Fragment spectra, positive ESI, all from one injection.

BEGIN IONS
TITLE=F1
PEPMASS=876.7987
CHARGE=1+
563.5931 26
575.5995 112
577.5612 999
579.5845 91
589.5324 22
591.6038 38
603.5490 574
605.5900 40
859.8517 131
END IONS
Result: Tentative composition C55H106NO6+. This scan alone may not settle the call. It comes off at 28.7 min.

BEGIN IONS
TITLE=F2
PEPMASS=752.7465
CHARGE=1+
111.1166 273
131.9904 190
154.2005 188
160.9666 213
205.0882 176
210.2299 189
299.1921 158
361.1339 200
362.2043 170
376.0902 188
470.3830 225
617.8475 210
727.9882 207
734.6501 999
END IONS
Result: Tentative composition C48H98NO4+. It comes off at 28.7 min.

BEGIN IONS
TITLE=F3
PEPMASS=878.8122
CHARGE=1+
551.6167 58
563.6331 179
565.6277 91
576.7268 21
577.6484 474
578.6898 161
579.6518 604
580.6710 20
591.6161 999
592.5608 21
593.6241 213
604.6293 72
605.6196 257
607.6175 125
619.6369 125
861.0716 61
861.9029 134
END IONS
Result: Tentative composition C55H108NO6+. This scan alone may not settle the call. It comes off at 28.7 min.

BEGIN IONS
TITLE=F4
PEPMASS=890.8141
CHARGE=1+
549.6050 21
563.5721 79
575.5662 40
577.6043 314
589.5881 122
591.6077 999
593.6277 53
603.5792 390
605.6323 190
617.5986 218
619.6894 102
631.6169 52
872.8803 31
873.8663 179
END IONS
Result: Likely formula C56H104O6 ([M+NH4]+, ion C56H108NO6+). It comes off at 28.7 min.

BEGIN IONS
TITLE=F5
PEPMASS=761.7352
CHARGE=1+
95.0850 802 C7H11+
97.1006 999 C7H13+
109.1009 658 C8H13+
111.1165 654 C8H15+
121.1000 111 C9H13+
123.1165 517 C9H15+
123.9986 73
125.1326 173 C9H17+
135.1160 105 C10H15+
137.1325 243 C10H17+
149.1323 113 C11H17+
151.1474 190 C11H19+
231.0682 89
306.0598 77
320.7312 72
495.3387 131
533.4908 97 C35H65O3+
595.7819 76
638.6730 76
680.5510 69
720.3787 87
743.6034 76
END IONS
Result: Tentative composition C50H97O4+. It comes off at 28.7 min.

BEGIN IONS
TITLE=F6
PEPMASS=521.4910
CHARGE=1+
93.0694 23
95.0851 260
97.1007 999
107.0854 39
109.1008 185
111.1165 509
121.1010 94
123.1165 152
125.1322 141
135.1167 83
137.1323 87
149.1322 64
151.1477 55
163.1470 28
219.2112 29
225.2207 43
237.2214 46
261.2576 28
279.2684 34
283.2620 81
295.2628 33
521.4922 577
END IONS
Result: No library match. Formula candidates: C34H65O3+ (95% of fragment height). Assuming C34H65O3+: main product ions: 283.2620 C18H35O2+, 237.2214 C16H29O+, 225.2207 C15H29O+, 151.1477 C11H19+, 149.1322 C11H17+, 137.1323 C10H17+, 135.1167 C10H15+, 125.1322 C9H17+, 123.1165 C9H15+, 121.1010 C9H13+, 111.1165 C8H15+, 109.1008 C8H13+, 97.1007 C7H13+, 95.0851 C7H11+. It comes off at 28.8 min.

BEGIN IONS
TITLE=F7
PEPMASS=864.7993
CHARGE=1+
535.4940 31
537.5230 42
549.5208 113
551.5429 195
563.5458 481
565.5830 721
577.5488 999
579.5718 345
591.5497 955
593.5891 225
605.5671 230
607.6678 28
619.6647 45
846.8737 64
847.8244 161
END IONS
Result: Tentative composition C54H106NO6+. It comes off at 28.8 min.

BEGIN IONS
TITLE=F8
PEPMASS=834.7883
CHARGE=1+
97.1002 137 C7H13+
103.0147 94
263.1785 99 C20H23+
266.0451 116
266.2446 94
278.3259 100
302.2838 131 C21H36N+
326.0117 92
387.9978 97
412.0118 99
416.4286 127
430.4397 999 C30H56N+
474.5579 100
482.4958 88
543.0550 105
566.6238 200 C38H80NO+
649.5247 124
654.9011 103
763.3477 118
816.5020 106
816.8301 214
827.0466 116
END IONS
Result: Tentative composition C53H104NO5+. It comes off at 28.8 min.

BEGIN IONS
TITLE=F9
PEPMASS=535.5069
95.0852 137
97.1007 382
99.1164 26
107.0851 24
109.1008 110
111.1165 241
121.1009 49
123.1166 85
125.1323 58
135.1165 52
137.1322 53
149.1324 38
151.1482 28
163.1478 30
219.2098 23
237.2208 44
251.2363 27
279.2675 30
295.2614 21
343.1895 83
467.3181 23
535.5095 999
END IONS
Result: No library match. Formula candidates: C35H67O3+ (91% of fragment height). Assuming C35H67O3+: fragments: 295.2614 C19H35O2+, 279.2675 C19H35O+, 251.2363 C17H31O+, 237.2208 C16H29O+, 219.2098 C16H27+, 163.1478 C12H19+, 151.1482 C11H19+, 149.1324 C11H17+, 137.1322 C10H17+, 135.1165 C10H15+, 125.1323 C9H17+, 123.1166 C9H15+, 121.1009 C9H13+, 111.1165 C8H15+, 109.1008 C8H13+, 107.0851 C8H11+, 99.1164 C7H15+, 97.1007 C7H13+, 95.0852 C7H11+. It comes off at 28.8 min.

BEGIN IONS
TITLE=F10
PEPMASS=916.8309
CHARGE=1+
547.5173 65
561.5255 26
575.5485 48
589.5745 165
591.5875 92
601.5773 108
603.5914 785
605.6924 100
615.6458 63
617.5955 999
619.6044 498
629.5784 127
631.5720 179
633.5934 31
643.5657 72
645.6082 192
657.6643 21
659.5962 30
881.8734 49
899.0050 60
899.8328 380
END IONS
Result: Tentative composition C58H110NO6+. It comes off at 28.8 min.

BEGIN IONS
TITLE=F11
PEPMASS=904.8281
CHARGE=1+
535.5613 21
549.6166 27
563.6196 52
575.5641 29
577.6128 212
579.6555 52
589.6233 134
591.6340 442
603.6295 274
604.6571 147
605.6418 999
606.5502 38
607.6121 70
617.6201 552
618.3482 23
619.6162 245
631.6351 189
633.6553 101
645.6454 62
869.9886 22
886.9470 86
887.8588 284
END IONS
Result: Tentative composition C57H110NO6+. It comes off at 28.8 min.

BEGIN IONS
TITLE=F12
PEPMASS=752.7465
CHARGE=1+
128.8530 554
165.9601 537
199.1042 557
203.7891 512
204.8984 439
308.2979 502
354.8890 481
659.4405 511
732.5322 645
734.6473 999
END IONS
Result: Tentative composition C48H98NO4+. This scan alone may not settle the call. It comes off at 28.8 min.

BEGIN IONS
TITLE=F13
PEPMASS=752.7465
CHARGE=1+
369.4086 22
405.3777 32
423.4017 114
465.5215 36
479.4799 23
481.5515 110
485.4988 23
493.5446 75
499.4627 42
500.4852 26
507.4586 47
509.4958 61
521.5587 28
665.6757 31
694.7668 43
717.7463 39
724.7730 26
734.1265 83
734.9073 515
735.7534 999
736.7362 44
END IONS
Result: Tentative composition C48H98NO4+. It comes off at 28.8 min.

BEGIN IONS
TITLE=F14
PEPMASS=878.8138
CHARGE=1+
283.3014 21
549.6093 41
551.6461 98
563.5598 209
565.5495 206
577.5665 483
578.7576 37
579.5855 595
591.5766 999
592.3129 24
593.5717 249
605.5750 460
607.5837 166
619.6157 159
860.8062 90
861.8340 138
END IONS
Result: Tentative composition C55H108NO6+. It comes off at 28.9 min.

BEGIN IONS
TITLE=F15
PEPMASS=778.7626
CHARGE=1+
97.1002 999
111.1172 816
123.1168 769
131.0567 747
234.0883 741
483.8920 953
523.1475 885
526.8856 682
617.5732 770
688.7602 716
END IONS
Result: Tentative composition C50H100NO4+. It comes off at 28.9 min.

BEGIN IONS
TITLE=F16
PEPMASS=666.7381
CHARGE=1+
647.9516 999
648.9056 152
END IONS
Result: Likely inorganic or metal-containing ion. This scan alone may not settle the call. It comes off at 28.9 min.

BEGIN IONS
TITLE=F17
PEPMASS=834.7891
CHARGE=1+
95.0855 81 C7H11+
97.1006 94 C7H13+
109.1007 93 C8H13+
143.1798 50 C10H23+
402.4159 67
416.4229 209 C29H54N+
430.4396 999 C30H56N+
432.2935 49
493.2831 56
500.1833 55
510.5586 131 C34H72NO+
528.8622 51
538.5847 102
559.0262 53
566.6224 572 C38H80NO+
578.6055 81
594.6502 194
677.0287 50
724.9030 53
759.8848 50
792.5285 58
816.8184 78
END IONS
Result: Tentatively the lipid Cer 53:2;O4 (C53H103NO5, [M+H]+). It comes off at 28.9 min.

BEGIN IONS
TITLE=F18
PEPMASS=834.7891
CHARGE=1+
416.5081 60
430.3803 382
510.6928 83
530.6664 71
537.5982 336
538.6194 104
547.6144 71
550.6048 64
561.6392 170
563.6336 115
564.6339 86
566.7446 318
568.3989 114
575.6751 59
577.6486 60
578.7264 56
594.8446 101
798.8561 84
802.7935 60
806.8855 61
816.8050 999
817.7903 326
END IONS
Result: Tentative composition C53H104NO5+. It comes off at 28.9 min.

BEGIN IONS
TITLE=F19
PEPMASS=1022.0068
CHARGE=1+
93.0539 178 C3H9O3+
95.0850 375 C7H11+
96.0900 41
97.1006 999 C7H13+
109.1009 318 C8H13+
111.1164 818 C8H15+
113.0597 70 C6H9O2+
115.0747 73 C6H11O2+
123.1166 202 C9H15+
125.1320 359 C9H17+
131.0702 65 C6H11O3+
135.1165 56 C10H15+
137.1320 114 C10H17+
139.1476 48 C10H19+
149.0803 233 C6H13O4+
186.9813 37
321.0154 42
475.4837 90
597.1379 47
800.0794 37
853.9481 39
1013.2337 49
END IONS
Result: [M+H]+ of C66H132O6; best candidate, uncertain: CC1CCCCCCCCCCCCOCC(CO)OCCCCCCCCCCCCC(C)CCC(C)CCCCCCCCCCCCOCC(CO)OCCCCCCCCCCCCC(C)CC1. It comes off at 28.9 min.
Structure candidates for C66H132O6 [M+H]+, most likely first: CC1CCCCCCCCCCCCOCC(CO)OCCCCCCCCCCCCC(C)CCC(C)CCCCCCCCCCCCOCC(CO)OCCCCCCCCCCCCC(C)CC1 0.52 | other 0.48

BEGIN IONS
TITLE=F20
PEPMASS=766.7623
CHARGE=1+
95.0854 205 C7H11+
109.1007 164 C8H13+
121.0646 191 C8H9O+
127.1060 96
131.0696 104 C6H11O3+
133.0857 999
135.0601 87
135.1545 84
147.0798 128 C10H11O+
149.1347 105
216.7792 95
217.2018 90
247.2051 435 C17H27O+
262.2501 190
274.7550 90
280.9718 90
287.0323 94
291.2318 577 C19H31O2+
299.6989 83
499.3749 147
528.4230 122
748.6560 99
END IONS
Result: Tentative composition C49H100NO4+. It comes off at 29.0 min.

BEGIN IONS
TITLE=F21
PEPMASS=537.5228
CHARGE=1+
95.0850 435 C7H11+
97.1007 355 C7H13+
99.1165 104 C7H15+
109.1007 297 C8H13+
111.1163 189 C8H15+
113.1322 64 C8H17+
123.1166 232 C9H15+
127.1480 59 C9H19+
137.1326 121 C10H17+
141.1636 28 C10H21+
151.1470 52 C11H19+
151.1585 35
165.1653 32
221.2283 40
225.2242 42
239.2371 96 C16H31O+
295.0003 27
297.2783 36 C19H37O2+
311.2939 94 C20H39O2+
315.1236 28
531.4564 27
537.5295 999
END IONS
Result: Tentative composition C35H69O3+. This scan alone may not settle the call. It comes off at 29.0 min.

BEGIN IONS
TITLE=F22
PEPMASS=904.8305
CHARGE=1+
521.5144 23
549.5535 88
575.5858 20
577.5908 380 C39H77O2+
589.6019 30
591.6011 144
603.6259 377
605.5737 999
606.3490 24
607.6117 22
617.5765 105
619.5903 61
631.6130 377
633.6108 114
659.6472 62
887.1068 30
887.8920 204
END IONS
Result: Tentative composition C57H110NO6+. This scan alone may not settle the call. It comes off at 29.0 min.

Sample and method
Source given for the study: soil microbial community
MS platform: LTQ Orbitrap Velos Pro
Study design: Arid grassland soil was dried at 45 C for 7 days to simulate summer drought, then wet to 19% water content. The soil lipidome was profiled over the first 180 min after wet-up, compared with the dry soil at 0 min.
Material: arid grassland soil
Treatment: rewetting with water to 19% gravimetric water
Time: 10 min after wet-up
Method: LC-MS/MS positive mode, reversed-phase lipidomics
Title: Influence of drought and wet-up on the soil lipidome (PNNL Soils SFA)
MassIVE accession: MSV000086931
